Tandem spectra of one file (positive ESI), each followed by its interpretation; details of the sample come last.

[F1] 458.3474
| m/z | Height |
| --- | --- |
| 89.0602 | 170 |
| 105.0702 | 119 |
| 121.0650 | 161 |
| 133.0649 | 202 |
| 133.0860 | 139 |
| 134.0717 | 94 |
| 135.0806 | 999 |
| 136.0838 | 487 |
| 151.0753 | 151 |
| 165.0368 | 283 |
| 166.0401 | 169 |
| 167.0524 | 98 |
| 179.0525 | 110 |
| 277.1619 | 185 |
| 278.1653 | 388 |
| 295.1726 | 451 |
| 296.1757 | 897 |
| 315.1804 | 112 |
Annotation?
The ion is C25H48NO6+. This scan alone may not settle the call. Some main peaks are unassigned, so the spectrum may be mixed. It comes off at 10.8 min.

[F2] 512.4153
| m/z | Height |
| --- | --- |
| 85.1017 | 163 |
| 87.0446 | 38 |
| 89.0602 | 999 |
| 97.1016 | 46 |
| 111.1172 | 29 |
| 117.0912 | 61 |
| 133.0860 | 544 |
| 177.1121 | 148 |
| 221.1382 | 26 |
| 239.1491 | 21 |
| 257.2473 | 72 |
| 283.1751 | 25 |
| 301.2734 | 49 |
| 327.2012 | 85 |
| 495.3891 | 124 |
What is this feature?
Tentatively Dodecylheptaglycol, CCCCCCCCCCCCOCCOCCOCCOCCOCCOCCOCCO or a related isomer (C26H54O8, [M+NH4]+). Class: Organooxygen compounds. It comes off at 10.8 min.
Assigned peaks: 495.3891 = C26H55O8+ (loss of NH3); 327.2012 = C14H31O8+; 257.2473 = C16H33O2+; 177.1121 = C8H17O4+; 133.0860 = C6H13O3+; 117.0912 = C6H13O2+; 97.1016 = C7H13+; 89.0602 = C4H9O2+; 85.1017 = C6H13+
Candidates for C26H54O8 [M+NH4]+, with the chance of each: Dodecylheptaglycol, CCCCCCCCCCCCOCCOCCOCCOCCOCCOCCOCCO 54%; something else 46%

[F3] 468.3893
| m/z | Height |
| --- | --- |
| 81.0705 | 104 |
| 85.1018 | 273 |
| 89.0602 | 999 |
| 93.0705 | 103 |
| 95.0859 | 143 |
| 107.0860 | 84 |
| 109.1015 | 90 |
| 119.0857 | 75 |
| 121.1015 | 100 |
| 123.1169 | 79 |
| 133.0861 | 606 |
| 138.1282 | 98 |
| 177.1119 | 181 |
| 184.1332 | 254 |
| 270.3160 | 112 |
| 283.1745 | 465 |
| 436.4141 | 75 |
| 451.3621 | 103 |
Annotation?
Ion formula probably C24H54NO7+. This spectrum alone may not be enough to confirm it. It comes off at 10.8 min.
Assigned peaks: 270.3160 = C18H40N+; 184.1332 = C10H18NO2+; 123.1169 = C9H15+; 121.1015 = C9H13+; 119.0857 = C9H11+; 109.1015 = C8H13+; 107.0860 = C8H11+; 95.0859 = C7H11+; 93.0705 = C7H9+; 85.1018 = C6H13+; 81.0705 = C6H9+

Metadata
Source given for the study: environmental samples
Instrument: Q Exactive
Setting: nearshore
Material: seawater dissolved organic matter
Method: C18 reverse phase, Q Exactive
Depth (m): 10
Extract: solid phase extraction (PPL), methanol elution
Study: DOM samples from Aruba 2019
MassIVE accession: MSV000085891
